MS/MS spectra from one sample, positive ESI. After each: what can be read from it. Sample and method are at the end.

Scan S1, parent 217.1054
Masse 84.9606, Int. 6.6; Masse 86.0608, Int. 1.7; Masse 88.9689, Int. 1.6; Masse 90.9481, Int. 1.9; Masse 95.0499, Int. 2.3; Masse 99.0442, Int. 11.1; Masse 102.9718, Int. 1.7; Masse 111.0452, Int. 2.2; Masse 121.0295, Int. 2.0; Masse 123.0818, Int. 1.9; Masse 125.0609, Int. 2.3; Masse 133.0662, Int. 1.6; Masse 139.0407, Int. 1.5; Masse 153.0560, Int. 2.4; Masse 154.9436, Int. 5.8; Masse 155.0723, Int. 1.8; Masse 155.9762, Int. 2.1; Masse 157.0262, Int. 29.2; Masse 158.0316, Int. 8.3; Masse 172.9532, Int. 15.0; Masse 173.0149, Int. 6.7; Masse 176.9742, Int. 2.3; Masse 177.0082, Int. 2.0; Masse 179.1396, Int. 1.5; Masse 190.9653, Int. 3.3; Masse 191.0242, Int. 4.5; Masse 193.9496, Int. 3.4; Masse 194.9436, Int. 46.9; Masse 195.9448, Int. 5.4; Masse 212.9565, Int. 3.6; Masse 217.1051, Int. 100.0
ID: Reads as inorganic or metal-containing ion. A better scan would help confirm this. Estimated probability 0.78. RT 30 s.

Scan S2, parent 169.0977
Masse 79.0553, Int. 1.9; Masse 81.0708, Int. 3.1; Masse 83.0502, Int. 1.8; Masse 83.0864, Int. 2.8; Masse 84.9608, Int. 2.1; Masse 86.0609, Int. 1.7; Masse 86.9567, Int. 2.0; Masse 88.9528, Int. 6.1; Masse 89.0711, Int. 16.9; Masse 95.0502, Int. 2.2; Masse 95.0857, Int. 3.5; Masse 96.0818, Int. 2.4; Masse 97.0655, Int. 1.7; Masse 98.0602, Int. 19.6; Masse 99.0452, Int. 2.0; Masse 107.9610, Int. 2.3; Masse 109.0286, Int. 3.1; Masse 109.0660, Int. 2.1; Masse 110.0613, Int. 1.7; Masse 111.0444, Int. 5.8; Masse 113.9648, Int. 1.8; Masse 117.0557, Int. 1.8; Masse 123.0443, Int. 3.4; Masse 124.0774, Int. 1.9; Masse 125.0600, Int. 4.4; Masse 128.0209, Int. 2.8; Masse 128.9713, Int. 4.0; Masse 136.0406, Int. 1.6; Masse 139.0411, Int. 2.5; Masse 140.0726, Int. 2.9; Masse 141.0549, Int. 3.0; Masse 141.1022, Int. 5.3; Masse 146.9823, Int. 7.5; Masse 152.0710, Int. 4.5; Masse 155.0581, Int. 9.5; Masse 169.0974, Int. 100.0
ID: Likely formula C8H12N2O2 ([M+H]+, ion C8H13N2O2+). Estimated probability 0.76. RT 31 s.
Peaks:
- 81.0708 = C6H9+ loss of C2H4N2O2
- 83.0864 = C6H11+ loss of C2H2N2O2
- 86.0609 = C4H8NO+ loss of C4H5NO
- 89.0711 = C3H9N2O+ loss of C5H4O
- 95.0502 = C6H7O+ loss of C2H6N2O
- 95.0857 = C7H11+ loss of CH2N2O2
- 96.0818 = C6H10N+ loss of C2H3NO2
- 97.0655 = C6H9O+ loss of C2H4N2O
- 98.0602 = C5H8NO+ loss of C3H5NO
- 109.0286 = C6H5O2+ loss of C2H8N2
- 111.0444 = C6H7O2+ loss of C2H6N2
- 123.0443 = C7H7O2+ loss of CH6N2
- 125.0600 = C7H9O2+ loss of CH4N2
- 141.1022 = C7H13N2O+ loss of CO
- 152.0710 = C8H10NO2+ loss of NH3
- 169.0974 = C8H13N2O2+ precursor

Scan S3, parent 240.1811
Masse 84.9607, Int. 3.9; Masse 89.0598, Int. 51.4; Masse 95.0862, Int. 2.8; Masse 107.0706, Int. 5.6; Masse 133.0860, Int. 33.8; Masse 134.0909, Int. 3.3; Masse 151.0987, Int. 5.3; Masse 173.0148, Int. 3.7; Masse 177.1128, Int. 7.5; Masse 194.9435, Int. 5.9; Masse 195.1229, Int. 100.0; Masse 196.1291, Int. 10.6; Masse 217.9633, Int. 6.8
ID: Likely 3,6,9,12-Tetraoxatetradecan-1-ol, CCOCCOCCOCCOCCO (C10H22O5, [M+NH4]+). Likely class: Organooxygen compounds. Estimated probability 0.72. RT 32 s.
Peaks:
- 89.0598 = C4H9O2+ loss of C6H17NO3
- 107.0706 = C4H11O3+ (*OCCOCCO)
- 177.1128 = C8H17O4+ loss of C2H9NO
- 195.1229 = C8H19O5+ loss of C2H7N
Ranked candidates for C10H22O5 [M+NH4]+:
- 3,6,9,12-Tetraoxatetradecan-1-ol, CCOCCOCCOCCOCCO (0.72)
- not listed (0.28)

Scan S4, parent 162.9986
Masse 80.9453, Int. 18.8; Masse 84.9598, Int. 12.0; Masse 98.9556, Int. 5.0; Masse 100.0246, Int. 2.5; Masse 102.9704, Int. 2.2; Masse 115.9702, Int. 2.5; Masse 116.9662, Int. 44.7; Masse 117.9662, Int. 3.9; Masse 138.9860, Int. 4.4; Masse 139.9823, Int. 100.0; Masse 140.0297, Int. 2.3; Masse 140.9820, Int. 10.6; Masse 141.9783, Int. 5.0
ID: Reads as inorganic or metal-containing ion. Estimated probability 0.80. RT 32 s.

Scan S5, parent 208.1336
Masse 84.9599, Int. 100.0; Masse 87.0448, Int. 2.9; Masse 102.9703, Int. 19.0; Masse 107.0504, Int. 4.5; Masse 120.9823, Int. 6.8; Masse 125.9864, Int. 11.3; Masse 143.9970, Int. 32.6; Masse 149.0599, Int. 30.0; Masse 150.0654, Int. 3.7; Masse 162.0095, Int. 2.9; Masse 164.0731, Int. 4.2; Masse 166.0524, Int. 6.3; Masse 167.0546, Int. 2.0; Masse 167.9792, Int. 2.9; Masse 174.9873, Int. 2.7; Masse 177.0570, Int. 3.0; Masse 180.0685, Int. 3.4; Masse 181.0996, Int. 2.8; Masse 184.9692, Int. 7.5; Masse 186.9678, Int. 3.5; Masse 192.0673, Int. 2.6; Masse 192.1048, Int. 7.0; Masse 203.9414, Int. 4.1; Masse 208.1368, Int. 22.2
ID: Best ion formula, uncertain: C12H18NO2+. Much of the strong signal is not assigned to this ion. RT 34 s.

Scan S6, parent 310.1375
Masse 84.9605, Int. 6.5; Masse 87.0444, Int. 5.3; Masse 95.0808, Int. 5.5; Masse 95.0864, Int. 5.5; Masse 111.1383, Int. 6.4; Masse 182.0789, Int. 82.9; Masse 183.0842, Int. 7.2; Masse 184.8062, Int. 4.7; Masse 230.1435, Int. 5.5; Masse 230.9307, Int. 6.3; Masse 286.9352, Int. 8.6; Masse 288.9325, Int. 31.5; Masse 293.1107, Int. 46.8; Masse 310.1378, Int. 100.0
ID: Best ion formula, uncertain: C12H21N3NaO5+. Another ion of the same compound would help confirm this. Estimated probability 0.54. RT 35 s.
Peaks:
- 87.0444 = C4H7O2+
- 95.0864 = C7H11+
- 182.0789 = C7H13NNaO3+ loss of C5H8N2O2
- 293.1107 = C12H18N2NaO5+ loss of NH3
- 310.1378 = C12H21N3NaO5+ precursor

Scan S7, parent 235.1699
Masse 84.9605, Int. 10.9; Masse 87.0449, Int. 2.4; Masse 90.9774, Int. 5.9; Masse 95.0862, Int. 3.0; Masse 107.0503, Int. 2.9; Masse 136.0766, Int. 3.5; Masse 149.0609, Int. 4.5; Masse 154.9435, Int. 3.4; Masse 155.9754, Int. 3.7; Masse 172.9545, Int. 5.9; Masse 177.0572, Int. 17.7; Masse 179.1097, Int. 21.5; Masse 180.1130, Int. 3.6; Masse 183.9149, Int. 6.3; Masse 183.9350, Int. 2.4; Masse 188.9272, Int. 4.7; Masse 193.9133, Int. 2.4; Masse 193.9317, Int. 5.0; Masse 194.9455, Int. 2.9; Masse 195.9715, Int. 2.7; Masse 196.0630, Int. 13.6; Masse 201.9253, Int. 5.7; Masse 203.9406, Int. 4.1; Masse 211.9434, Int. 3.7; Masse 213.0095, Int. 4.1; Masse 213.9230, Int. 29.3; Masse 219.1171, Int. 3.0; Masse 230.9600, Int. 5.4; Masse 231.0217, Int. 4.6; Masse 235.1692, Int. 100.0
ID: Best ion formula, uncertain: C15H23O2+. A better scan would help confirm this. RT 36 s.

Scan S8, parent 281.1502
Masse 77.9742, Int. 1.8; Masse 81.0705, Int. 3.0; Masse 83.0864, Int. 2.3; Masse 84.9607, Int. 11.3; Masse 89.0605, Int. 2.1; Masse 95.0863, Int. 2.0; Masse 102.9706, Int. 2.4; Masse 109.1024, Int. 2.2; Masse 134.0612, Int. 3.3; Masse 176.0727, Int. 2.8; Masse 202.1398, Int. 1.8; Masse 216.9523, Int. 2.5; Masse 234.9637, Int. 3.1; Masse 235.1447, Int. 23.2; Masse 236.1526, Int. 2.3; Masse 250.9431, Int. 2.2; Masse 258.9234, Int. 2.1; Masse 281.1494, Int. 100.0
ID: Likely formula C14H20N2O4 ([M+H]+, ion C14H21N2O4+). A better scan would help confirm this. Estimated probability 0.70. RT 39 s.
Peaks:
- 81.0705 = C6H9+
- 83.0864 = C6H11+ loss of C8H10N2O4
- 95.0863 = C7H11+ loss of C7H10N2O4
- 235.1447 = C13H19N2O2+ loss of CH2O2
- 236.1526 = C13H20N2O2+•
- 281.1494 = C14H21N2O4+ precursor

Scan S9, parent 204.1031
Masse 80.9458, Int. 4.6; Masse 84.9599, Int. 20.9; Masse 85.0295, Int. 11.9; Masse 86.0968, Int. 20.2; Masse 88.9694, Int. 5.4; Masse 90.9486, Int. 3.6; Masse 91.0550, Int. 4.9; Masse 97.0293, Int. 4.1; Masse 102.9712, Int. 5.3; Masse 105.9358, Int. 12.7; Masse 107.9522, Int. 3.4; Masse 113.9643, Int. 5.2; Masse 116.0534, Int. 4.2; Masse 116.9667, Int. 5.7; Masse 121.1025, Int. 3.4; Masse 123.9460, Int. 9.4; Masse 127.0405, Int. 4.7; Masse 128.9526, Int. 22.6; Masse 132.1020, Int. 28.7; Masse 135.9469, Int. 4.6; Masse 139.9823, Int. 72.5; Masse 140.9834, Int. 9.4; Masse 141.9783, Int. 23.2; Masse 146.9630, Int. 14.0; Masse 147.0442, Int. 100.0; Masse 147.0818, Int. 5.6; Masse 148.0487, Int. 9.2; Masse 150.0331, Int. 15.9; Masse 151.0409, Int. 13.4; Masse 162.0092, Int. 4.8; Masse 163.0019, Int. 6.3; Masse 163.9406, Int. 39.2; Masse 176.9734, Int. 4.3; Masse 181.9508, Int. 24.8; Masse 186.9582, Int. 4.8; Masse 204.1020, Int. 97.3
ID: Best ion formula, uncertain: C12H14NO2+. RT 39 s.

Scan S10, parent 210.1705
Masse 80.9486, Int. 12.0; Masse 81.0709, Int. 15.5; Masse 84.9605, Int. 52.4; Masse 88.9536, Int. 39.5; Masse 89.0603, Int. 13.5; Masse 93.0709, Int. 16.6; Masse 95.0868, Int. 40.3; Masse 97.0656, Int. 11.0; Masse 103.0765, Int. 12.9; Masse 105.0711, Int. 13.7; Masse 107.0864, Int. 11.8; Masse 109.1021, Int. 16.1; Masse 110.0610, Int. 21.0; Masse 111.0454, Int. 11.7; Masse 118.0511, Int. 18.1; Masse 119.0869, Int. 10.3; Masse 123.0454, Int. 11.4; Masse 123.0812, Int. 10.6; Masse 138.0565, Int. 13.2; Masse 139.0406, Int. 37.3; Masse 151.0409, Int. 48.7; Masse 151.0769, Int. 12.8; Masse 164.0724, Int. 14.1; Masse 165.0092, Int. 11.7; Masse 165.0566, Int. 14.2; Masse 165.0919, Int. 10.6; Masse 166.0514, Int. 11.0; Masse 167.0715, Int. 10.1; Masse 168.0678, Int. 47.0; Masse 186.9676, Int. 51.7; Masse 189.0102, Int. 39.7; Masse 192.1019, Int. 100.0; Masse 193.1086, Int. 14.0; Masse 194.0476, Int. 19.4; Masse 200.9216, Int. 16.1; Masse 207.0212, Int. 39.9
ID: Formula: undetermined. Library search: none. RT 39 s.

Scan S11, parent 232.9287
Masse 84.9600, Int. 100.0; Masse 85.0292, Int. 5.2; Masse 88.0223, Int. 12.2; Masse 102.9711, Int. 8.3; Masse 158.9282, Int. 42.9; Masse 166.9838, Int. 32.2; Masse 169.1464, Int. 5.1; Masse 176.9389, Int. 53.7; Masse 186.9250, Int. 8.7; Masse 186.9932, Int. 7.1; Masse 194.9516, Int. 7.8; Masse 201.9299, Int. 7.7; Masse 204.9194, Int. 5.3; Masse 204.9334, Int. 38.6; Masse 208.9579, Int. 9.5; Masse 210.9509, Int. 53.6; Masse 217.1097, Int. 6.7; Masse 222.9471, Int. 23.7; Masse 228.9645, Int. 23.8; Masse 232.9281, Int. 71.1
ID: Reads as inorganic or metal-containing ion. Estimated probability 0.80. RT 40 s.

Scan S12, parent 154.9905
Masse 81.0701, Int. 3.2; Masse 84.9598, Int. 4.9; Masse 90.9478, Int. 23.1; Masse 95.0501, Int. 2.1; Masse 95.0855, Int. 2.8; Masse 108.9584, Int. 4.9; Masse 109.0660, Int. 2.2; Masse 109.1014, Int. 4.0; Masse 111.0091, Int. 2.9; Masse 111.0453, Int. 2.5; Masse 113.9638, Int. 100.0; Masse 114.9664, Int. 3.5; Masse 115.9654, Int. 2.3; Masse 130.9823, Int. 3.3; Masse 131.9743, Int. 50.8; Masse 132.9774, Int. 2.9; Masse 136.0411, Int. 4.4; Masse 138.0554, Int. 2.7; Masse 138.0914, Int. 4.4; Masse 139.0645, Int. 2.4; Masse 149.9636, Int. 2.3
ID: Reads as inorganic or metal-containing ion. Estimated probability 0.80. RT 40 s.

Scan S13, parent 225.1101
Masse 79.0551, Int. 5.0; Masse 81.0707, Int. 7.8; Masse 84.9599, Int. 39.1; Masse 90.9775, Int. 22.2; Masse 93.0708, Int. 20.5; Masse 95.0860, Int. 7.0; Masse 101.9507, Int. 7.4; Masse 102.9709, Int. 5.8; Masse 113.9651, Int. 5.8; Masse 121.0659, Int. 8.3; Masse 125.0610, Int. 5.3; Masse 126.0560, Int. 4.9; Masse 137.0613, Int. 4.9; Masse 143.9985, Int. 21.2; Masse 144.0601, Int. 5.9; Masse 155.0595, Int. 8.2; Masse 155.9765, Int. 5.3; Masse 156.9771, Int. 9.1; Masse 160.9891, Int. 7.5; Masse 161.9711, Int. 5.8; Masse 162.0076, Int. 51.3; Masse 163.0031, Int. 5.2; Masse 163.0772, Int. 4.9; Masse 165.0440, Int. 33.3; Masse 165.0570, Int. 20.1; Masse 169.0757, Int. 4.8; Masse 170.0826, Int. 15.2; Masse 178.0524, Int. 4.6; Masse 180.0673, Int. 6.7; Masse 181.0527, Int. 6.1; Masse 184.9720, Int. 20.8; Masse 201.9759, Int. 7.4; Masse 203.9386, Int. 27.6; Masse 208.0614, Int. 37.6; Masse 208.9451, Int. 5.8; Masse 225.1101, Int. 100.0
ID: Best ion formula, uncertain: C10H18NaO4+. Much of the strong signal is not assigned to this ion. RT 41 s.

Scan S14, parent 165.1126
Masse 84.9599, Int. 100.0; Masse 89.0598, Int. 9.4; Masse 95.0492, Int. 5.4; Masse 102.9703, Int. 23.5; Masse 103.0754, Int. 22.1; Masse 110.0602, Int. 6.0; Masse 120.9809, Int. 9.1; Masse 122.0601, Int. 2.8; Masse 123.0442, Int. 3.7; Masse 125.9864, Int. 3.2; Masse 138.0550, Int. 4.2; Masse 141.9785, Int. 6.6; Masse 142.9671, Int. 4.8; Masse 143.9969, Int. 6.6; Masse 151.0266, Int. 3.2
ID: Composition C7H17O4+; not identified further. Much of the strong signal is not assigned to this ion. RT 42 s.

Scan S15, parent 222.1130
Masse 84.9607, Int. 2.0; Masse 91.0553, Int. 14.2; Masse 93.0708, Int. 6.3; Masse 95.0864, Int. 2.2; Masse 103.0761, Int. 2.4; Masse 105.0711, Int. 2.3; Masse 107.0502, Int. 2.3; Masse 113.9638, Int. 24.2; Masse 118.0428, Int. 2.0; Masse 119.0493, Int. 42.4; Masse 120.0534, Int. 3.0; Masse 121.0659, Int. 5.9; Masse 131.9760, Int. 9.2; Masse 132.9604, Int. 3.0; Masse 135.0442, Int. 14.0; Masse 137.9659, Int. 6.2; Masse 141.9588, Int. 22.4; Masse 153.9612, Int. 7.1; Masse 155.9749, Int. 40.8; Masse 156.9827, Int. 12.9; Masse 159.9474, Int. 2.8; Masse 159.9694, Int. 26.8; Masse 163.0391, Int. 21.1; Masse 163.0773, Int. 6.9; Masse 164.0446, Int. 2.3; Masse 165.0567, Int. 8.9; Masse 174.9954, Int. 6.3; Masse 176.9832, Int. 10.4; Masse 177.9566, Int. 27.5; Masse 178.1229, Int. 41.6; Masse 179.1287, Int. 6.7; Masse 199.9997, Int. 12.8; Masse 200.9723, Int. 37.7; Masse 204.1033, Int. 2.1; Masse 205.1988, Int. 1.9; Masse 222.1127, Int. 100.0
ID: Composition C12H16NO3+; not identified further. RT 43 s.

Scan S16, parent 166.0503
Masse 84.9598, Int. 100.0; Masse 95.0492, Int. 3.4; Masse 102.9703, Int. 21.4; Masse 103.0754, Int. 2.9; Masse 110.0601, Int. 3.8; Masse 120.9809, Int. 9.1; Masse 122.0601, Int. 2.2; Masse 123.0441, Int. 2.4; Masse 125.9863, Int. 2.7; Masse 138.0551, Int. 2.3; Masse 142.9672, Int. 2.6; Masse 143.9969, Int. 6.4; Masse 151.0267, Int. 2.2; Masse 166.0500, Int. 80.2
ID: Reads as calcium adduct ion (CaC2H12N3O3+). Estimated probability 0.59. RT 44 s.

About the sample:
Organism: Zea mays
Mass spectrometer: Q-Exactive
Preparation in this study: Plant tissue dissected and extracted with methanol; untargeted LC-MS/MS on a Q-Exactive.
Material: corn plant tissue
Treatment: untreated control
Extract: methanol
Project: Corn-Bacillus Interaction V
Repository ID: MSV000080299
